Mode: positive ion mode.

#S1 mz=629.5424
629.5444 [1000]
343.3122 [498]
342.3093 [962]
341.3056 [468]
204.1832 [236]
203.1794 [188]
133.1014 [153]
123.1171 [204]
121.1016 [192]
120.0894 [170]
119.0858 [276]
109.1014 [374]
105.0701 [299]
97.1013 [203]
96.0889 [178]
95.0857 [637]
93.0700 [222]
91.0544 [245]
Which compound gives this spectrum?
Low-mass fragments fit 133.1014 C10H13+, 123.1171 C9H15+, 121.1016 C9H13+, 119.0858 C9H11+, 109.1014 C8H13+, 105.0701 C8H9+, 97.1013 C7H13+, 95.0857 C7H11+, 93.0700 C7H9+, 91.0544 C7H7+. Commonly read as 91.0544 (benzyl or tropylium), though other structures fit. No confident formula. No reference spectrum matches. RT = 17.3 min

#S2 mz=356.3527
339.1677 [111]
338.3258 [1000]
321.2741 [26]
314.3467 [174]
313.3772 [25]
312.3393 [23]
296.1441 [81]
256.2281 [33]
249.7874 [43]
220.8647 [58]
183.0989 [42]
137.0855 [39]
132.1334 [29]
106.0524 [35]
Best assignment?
Ion formula probably C22H46NO2+. Much of the strong signal is not assigned to this ion. RT = 17.5 min

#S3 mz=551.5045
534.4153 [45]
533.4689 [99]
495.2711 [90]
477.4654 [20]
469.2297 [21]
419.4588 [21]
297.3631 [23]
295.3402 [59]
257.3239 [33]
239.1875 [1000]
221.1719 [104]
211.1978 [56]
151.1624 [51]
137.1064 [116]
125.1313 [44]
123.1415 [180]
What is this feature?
Ion formula probably C35H67O4+. RT = 17.6 min

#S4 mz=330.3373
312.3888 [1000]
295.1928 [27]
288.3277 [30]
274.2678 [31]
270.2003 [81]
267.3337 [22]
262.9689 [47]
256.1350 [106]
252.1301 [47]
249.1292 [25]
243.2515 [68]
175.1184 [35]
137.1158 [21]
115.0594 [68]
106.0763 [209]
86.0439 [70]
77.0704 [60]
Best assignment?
Ion formula probably C20H44NO2+. Much of the strong signal is not assigned to this ion. RT = 18.0 min

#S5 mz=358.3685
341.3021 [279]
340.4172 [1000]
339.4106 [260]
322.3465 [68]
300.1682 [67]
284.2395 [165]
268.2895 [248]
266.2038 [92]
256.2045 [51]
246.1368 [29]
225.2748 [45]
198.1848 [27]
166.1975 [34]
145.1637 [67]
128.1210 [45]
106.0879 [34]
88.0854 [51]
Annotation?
Ion formula probably C22H48NO2+. Much of the strong signal is not assigned to this ion. RT = 18.1 min

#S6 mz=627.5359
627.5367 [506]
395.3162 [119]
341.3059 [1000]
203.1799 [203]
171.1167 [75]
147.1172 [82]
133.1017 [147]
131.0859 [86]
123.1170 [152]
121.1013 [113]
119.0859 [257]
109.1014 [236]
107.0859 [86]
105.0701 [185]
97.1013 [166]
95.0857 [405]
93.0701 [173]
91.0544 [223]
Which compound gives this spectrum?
Ion formula probably C41H71O4+. RT = 17.5 min.
Assigned peaks: 91.0544 C7H7+ | 93.0701 C7H9+ | 95.0857 C7H11+ | 97.1013 C7H13+ | 105.0701 C8H9+ | 107.0859 C8H11+ | 109.1014 C8H13+ | 119.0859 C9H11+ | 121.1013 C9H13+ | 123.1170 C9H15+ | 131.0859 C10H11+ | 133.1017 C10H13+ | 147.1172 C11H15+ | 171.1167 C13H15+ | 203.1799 C15H23+ | 341.3059 C21H41O3+ | 395.3162 C24H43O4+ | 627.5367 precursor

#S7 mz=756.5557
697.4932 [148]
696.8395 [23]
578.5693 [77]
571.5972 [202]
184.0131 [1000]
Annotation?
Ion formula probably C42H79NO8P+. RT = 17.6 min

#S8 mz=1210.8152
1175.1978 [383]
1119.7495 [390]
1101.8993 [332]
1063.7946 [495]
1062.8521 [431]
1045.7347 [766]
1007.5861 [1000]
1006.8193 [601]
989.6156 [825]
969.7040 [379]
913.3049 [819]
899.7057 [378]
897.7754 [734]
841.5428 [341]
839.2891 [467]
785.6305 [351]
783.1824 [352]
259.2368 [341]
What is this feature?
Ion formula probably C61H109N11NaO12+. This scan alone may not settle the call. RT = 17.1 min.
Possible structures for C61H109N11O12 [M+Na]+ (probability): Cyclosporin B, CC=CCC(C)C(O)C1C(=O)NC(C)C(=O)N(C)CC(=O)N(C)C(CC(C)C)C(=O)NC(C(C)C)C(=O)N(C)C(CC(C)C)C(=O)NC(C)C(=O)NC(C)C(=O)N(C)C(CC(C)C)C(=O)N(C)C(CC(C)C)C(=O)N(C)C(C(C)C)C(=O)N1C 0.09 | Cyclosporin E, CC=CCC(C)C(O)C1C(=O)NC(CC)C(=O)N(C)CC(=O)N(C)C(CC(C)C)C(=O)NC(C(C)C)C(=O)N(C)C(CC(C)C)C(=O)NC(C)C(=O)NC(C)C(=O)N(C)C(CC(C)C)C(=O)N(C)C(CC(C)C)C(=O)NC(C(C)C)C(=O)N1C 0.05 | cyclosporin A metabolite M21, CC=CCC(C)C(O)C1C(=O)NC(CC)C(=O)N(C)CC(=O)NC(CC(C)C)C(=O)NC(C(C)C)C(=O)N(C)C(CC(C)C)C(=O)NC(C)C(=O)NC(C)C(=O)N(C)C(CC(C)C)C(=O)N(C)C(CC(C)C)C(=O)N(C)C(C(C)C)C(=O)N1C 0.04 | something else 0.82
Assigned peaks: 259.2368 C10H27N8+

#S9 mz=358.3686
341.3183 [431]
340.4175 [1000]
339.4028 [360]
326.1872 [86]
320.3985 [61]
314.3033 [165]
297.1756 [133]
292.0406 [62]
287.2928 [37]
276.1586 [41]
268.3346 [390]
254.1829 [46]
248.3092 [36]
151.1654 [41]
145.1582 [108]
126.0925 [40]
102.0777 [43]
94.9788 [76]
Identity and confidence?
Ion formula probably C22H48NO2+. Much of the strong signal is not assigned to this ion. RT = 17.3 min

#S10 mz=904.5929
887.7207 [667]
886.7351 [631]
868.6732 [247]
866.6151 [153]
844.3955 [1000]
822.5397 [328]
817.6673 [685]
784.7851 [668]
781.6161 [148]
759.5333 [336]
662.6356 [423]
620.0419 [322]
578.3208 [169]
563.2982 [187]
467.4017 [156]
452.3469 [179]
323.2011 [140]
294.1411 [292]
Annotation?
Ion formula probably C47H87NO13P+. Much of the strong signal is not assigned to this ion. RT = 17.3 min

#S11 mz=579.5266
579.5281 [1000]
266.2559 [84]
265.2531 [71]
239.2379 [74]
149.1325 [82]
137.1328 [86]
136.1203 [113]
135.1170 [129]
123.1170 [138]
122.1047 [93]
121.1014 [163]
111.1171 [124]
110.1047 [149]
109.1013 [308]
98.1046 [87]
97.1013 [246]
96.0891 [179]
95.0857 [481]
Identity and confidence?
Low-mass fragments fit 149.1325 C11H17+, 137.1328 C10H17+, 135.1170 C10H15+, 123.1170 C9H15+, 121.1014 C9H13+, 111.1171 C8H15+, 109.1013 C8H13+, 97.1013 C7H13+, 95.0857 C7H11+. Formula candidates: C39H67N2O+, score 0.09. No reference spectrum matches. RT = 17.0 min

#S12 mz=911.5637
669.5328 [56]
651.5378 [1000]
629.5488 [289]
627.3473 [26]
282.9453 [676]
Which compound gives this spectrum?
C47H85NaO13P+; most likely C47H85O13P as [M+Na]+. No structure assigned. This scan alone may not settle the call. RT = 18.0 min.
Assigned peaks: 629.5488 C39H74NaO4+ | 651.5378 C43H71O4+ | 669.5328 C39H73O8+

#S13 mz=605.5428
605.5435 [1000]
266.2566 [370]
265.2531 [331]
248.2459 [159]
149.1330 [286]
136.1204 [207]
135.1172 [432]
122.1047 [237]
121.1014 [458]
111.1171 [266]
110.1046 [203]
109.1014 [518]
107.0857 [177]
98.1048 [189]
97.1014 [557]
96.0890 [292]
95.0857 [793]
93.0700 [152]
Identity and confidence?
Low-mass fragments fit 149.1330 C11H17+, 135.1172 C10H15+, 121.1014 C9H13+, 111.1171 C8H15+, 109.1014 C8H13+, 107.0857 C8H11+, 97.1014 C7H13+, 95.0857 C7H11+, 93.0700 C7H9+. No confident formula. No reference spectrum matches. RT = 17.2 min

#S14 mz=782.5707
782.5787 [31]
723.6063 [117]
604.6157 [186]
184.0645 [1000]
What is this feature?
Ion formula probably C44H81NO8P+. Likely class: Glycerophospholipids. RT = 17.9 min

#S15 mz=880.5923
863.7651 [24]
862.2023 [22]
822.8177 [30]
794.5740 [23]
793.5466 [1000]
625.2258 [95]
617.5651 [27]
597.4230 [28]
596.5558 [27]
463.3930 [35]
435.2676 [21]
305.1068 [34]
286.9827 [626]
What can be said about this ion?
Ion formula probably C45H87NO13P+. RT = 17.0 min

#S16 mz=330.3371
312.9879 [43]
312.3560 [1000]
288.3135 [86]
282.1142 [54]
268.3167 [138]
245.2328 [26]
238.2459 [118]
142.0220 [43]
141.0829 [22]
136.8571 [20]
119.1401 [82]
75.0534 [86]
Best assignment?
Ion formula probably C20H44NO2+. Much of the strong signal is not assigned to this ion. RT = 17.5 min

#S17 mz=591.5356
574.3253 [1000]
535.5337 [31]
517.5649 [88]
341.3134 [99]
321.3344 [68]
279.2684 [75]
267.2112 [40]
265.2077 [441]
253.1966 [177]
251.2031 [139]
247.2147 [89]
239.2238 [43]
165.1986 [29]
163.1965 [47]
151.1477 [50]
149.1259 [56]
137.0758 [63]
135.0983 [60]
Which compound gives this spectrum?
Ion formula probably C38H71O4+. Much of the strong signal is not assigned to this ion. RT = 18.0 min

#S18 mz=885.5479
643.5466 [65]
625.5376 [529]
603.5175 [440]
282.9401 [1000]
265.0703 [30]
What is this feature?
Ion formula probably C45H83NaO13P+. This scan alone may not settle the call. Much of the strong signal is not assigned to this ion. RT = 17.2 min

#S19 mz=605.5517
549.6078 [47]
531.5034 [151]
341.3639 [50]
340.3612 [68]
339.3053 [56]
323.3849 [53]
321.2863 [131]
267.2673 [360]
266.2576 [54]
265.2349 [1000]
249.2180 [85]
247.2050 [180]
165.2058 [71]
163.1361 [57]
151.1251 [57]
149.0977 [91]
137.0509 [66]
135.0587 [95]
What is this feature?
Ion formula C39H73O4+; adduct and structure open. This scan alone may not settle the call. Much of the strong signal is not assigned to this ion. RT = 17.7 min

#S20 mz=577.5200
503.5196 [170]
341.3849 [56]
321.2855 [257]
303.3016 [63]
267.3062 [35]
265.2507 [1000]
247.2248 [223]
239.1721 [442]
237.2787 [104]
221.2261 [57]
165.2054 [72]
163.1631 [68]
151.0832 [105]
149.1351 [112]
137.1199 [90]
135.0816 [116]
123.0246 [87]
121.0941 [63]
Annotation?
Ion formula probably C37H69O4+. RT = 17.3 min

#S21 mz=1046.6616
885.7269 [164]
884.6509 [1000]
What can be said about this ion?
Ion formula probably C52H97NNaO18+. This ion alone may not settle the call. RT = 17.9 min

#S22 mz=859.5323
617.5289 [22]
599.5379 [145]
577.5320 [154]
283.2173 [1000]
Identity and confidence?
Tentatively the lipid PI 34:1 (C43H81O13P, [M+Na]+). This ion alone may not settle the call. RT = 17.0 min.
Assigned peaks: 599.5379 C38H72NaO3+

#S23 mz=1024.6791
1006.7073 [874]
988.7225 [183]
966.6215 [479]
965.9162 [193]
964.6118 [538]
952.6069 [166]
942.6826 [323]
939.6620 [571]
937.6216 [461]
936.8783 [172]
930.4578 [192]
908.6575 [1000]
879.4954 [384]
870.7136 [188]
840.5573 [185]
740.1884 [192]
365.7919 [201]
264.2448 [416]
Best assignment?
Ion formula probably C52H98NO18+. This scan alone may not settle the call. RT = 17.9 min

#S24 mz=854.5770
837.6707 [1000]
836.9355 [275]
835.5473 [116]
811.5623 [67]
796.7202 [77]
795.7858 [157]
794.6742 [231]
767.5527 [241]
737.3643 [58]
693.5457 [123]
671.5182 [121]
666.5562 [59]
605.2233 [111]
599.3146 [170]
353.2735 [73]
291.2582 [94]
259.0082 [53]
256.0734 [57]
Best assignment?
Ion formula probably C43H85NO13P+. Much of the strong signal is not assigned to this ion. RT = 17.0 min

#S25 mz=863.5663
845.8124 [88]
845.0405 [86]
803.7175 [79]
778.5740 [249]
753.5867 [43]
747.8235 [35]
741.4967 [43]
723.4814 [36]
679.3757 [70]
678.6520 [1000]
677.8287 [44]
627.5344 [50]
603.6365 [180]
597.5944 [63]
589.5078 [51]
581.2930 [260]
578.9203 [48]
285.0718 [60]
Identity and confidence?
Ion formula probably C45H84O13P+. This ion alone may not settle the call. Much of the strong signal is not assigned to this ion. RT = 17.1 min

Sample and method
Organism: Homo sapiens
MS platform: LTQ Orbitrap Velos
Sample metadata: material: cells; treatment: viral protein orf8 plasmid; strain: HEK293T; time: 48 h
Study: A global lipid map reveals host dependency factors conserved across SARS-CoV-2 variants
